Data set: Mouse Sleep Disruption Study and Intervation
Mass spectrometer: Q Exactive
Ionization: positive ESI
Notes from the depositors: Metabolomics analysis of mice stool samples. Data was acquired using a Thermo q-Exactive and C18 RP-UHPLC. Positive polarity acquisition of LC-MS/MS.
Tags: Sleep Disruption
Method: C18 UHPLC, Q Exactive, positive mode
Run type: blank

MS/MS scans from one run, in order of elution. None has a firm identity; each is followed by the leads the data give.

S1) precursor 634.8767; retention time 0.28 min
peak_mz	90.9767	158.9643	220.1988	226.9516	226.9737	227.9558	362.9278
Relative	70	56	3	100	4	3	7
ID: Likely inorganic or metal-containing ion. Estimated probability 0.80.

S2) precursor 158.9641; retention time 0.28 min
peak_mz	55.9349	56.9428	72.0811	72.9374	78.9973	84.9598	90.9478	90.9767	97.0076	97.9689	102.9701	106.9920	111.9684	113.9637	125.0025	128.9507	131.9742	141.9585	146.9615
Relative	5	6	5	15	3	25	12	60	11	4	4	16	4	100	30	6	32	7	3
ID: Likely inorganic or metal-containing ion. Estimated probability 0.80.

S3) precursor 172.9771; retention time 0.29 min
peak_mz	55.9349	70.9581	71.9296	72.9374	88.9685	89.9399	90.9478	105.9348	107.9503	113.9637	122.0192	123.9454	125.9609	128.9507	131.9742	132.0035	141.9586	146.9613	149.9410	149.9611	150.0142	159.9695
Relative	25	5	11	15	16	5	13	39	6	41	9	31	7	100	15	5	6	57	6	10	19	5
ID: Likely inorganic or metal-containing ion. Estimated probability 0.80.

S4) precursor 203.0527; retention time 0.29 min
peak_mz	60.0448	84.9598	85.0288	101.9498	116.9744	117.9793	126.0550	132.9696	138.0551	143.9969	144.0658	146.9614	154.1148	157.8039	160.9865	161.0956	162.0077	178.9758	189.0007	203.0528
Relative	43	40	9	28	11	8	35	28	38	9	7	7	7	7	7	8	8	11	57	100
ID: Ion formula probably C6H12NaO6+. A better scan would help confirm this. Some main peaks are unassigned, so the spectrum may be mixed.

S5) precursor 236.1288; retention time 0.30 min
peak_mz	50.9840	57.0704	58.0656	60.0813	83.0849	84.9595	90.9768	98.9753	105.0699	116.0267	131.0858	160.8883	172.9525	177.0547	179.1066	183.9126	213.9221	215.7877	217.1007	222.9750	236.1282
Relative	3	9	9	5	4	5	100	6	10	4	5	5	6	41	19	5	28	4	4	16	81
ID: Ion formula probably C13H18NO3+.

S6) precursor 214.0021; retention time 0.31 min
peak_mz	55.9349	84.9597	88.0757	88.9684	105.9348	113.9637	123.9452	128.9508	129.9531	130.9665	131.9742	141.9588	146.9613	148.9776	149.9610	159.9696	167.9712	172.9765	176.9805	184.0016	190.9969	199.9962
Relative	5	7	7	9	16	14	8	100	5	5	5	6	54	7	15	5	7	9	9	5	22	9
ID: Likely inorganic or metal-containing ion. Estimated probability 0.80.

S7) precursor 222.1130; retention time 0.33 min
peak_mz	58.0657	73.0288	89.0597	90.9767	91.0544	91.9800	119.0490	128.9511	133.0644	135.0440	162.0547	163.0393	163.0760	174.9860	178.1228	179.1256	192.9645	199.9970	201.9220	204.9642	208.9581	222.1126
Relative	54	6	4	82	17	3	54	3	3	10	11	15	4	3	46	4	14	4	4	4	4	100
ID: Ion formula probably C12H16NO3+. A better scan would help confirm this. Estimated probability 0.90.
Peaks: 222.1126 = C12H16NO3+ precursor | 178.1228 = C11H16NO+ loss of CO2 | 163.0760 = C10H11O2+ loss of C2H5NO | 163.0393 = C9H7O3+ loss of C3H9N | 162.0547 = C9H8NO2+ loss of C3H8O | 135.0440 = C8H7O2+ loss of C4H9NO | 133.0644 = C9H9O+ loss of C3H7NO2 | 119.0490 = C8H7O+ loss of C4H9NO2 | 91.0544 = C7H7+ loss of C5H9NO3 | 73.0288 = C3H5O2+ loss of C9H11NO | 58.0657 = C3H8N+ loss of C9H8O3
Chance of each structure for C12H16NO3 [M]+: C[N+](C)(C)CC(=O)c1ccc(C(=O)O)cc1 (in silico): 0.08 | C[N+](C)(C)C(C(=O)O)C(=O)c1ccccc1 (in silico): 0.05 | other: 0.87

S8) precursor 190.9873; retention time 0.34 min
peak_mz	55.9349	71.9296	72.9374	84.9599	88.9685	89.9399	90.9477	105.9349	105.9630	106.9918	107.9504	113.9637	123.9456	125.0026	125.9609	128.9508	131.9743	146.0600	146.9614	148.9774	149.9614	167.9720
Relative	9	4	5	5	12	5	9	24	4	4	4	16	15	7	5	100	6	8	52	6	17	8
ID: Likely inorganic or metal-containing ion. Estimated probability 0.80.

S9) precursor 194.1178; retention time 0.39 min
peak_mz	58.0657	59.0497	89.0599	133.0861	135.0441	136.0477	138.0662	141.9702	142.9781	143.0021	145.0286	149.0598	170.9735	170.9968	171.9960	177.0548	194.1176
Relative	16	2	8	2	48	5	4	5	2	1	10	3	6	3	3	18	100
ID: The ion is C11H16NO2+. A better scan would help confirm this. Estimated probability 0.98.
Peaks: 194.1176 = C11H16NO2+ precursor | 149.0598 = C9H9O2+ loss of C2H7N | 135.0441 = C8H7O2+ loss of C3H9N | 58.0657 = C3H8N+ loss of C8H8O2
Chance of each structure for C11H16NO2 [M]+: (4-carboxyphenyl)methyl-trimethylazanium, C[N+](C)(C)Cc1ccc(C(=O)O)cc1: 0.30 | (3-carboxyphenyl)methyl-trimethylazanium, C[N+](C)(C)Cc1cccc(C(=O)O)c1: 0.03 | other: 0.67

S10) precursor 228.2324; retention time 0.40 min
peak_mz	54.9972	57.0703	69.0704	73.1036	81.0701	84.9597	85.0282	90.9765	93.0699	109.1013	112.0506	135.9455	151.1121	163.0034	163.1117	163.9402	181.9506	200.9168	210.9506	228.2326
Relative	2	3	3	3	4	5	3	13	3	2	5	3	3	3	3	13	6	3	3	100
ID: Likely inorganic or metal-containing ion. A better scan would help confirm this. Estimated probability 0.78.

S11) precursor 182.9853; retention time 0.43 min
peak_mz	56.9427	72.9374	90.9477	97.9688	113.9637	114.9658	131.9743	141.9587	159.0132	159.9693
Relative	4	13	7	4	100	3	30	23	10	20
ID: Likely inorganic or metal-containing ion. Estimated probability 0.80.

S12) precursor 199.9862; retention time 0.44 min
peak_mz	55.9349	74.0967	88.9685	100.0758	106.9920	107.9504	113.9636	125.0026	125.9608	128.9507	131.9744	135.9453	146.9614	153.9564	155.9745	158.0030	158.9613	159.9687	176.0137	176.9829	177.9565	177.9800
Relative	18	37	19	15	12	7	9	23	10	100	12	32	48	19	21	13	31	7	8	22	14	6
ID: Likely inorganic or metal-containing ion. Estimated probability 0.80.

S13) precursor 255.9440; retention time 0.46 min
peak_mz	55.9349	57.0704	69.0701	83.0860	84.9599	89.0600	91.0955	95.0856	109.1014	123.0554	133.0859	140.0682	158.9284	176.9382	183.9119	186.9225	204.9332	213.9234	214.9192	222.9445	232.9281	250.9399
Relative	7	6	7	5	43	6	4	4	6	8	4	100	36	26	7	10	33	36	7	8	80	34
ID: Likely inorganic or metal-containing ion. Estimated probability 0.80.

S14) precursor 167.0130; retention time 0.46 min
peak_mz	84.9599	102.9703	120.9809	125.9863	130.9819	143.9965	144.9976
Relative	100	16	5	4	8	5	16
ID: Likely inorganic or metal-containing ion. Estimated probability 0.80.

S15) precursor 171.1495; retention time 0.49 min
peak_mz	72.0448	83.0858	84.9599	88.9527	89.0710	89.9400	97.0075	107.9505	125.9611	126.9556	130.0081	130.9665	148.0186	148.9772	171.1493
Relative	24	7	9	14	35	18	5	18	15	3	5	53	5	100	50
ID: Ion formula probably C9H19N2O+. Some main peaks are unassigned, so the spectrum may be mixed.

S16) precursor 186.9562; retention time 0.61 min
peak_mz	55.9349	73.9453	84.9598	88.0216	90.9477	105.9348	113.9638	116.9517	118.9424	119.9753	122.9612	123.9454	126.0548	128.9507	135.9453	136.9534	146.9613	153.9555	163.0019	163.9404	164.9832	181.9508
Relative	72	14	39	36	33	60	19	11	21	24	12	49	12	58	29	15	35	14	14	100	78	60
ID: Likely inorganic or metal-containing ion. Estimated probability 0.80.

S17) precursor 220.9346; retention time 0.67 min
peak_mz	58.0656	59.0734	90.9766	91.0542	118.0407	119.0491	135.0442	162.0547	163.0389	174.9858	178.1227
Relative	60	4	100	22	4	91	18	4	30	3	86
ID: Formula: undetermined. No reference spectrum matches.

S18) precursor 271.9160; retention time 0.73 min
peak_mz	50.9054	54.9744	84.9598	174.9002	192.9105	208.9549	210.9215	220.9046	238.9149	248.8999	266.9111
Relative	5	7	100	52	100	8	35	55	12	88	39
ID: Likely inorganic or metal-containing ion. Estimated probability 0.80.

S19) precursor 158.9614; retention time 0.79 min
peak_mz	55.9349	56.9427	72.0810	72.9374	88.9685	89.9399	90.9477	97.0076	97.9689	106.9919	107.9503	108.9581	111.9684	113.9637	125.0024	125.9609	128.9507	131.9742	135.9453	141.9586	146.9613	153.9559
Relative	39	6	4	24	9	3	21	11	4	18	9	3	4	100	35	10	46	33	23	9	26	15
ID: Likely inorganic or metal-containing ion. Estimated probability 0.80.

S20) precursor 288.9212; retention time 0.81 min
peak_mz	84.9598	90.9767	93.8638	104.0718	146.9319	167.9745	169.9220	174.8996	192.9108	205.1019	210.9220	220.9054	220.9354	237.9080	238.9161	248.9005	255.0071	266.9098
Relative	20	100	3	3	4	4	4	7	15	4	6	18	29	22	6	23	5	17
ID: Likely inorganic or metal-containing ion. Estimated probability 0.80.

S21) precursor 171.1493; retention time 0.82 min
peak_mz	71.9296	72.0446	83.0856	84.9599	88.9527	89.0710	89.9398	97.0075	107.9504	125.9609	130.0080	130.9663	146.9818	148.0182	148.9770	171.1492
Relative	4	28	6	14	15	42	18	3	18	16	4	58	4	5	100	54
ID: Ion formula probably C9H19N2O+. Some main peaks are unassigned, so the spectrum may be mixed.

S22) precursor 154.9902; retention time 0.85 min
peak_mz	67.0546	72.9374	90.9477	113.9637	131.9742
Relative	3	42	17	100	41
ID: Likely inorganic or metal-containing ion. Estimated probability 0.80.
